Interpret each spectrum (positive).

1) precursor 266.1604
(59.0494 766) C3H7O+
(97.0651 238) C6H9O+ (C5H15NO5 lost)
(101.0600 594) C5H9O2+ (C6H15NO4 lost)
(115.0757 549) C6H11O2+ (C5H13NO4 lost)
(121.1014 407) C9H13+ (C2H11NO6 lost)
(123.0806 908) C8H11O+ (C3H13NO5 lost)
(137.0596 219) C8H9O2+ (C3H15NO4 lost)
(182.0495 1000)
(248.0967 307)
(248.1315 192)
Ion formula probably C11H24NO6+. Confidence 0.58. RT 228 s.

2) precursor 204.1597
(69.0698 30)
(81.0700 39)
(123.1168 23)
(128.1434 1000) C8H18N+ (C2H4O3 lost)
(138.0549 25)
(141.0908 48) C8H13O2+ (C2H9NO lost)
(158.1539 121) C9H20NO+ (CH2O2 lost)
(169.0859 38)
(187.0965 66)
(204.1593 329) C10H22NO3+ precursor
Tentatively 3-amino-2-hydroxydecanoic acid, CCCCCCCC(N)C(O)C(=O)O (C10H21NO3, [M+H]+). Confidence 0.63. RT 229 s.
Candidates for C10H21NO3 [M+H]+, with the chance of each: 63% 3-amino-2-hydroxydecanoic acid, CCCCCCCC(N)C(O)C(=O)O | 37% other

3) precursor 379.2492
(73.0285 112) C3H5O2+
(80.0545 167)
(89.0599 1000)
(102.0679 161)
(124.0807 105)
(133.0859 635)
(155.0991 105)
(177.1120 290)
(221.1385 125)
(362.2225 124)
Ion formula probably C22H35O5+. Confidence 0.74. RT 229 s.

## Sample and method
Study organism: Cyanobacteria
Acquired on: Q Exactive
Preparation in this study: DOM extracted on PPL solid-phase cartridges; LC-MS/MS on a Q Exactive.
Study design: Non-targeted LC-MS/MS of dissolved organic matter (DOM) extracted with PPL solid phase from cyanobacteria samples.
Material: dissolved organic matter PPL extract
Extract: PPL solid phase extraction
Title: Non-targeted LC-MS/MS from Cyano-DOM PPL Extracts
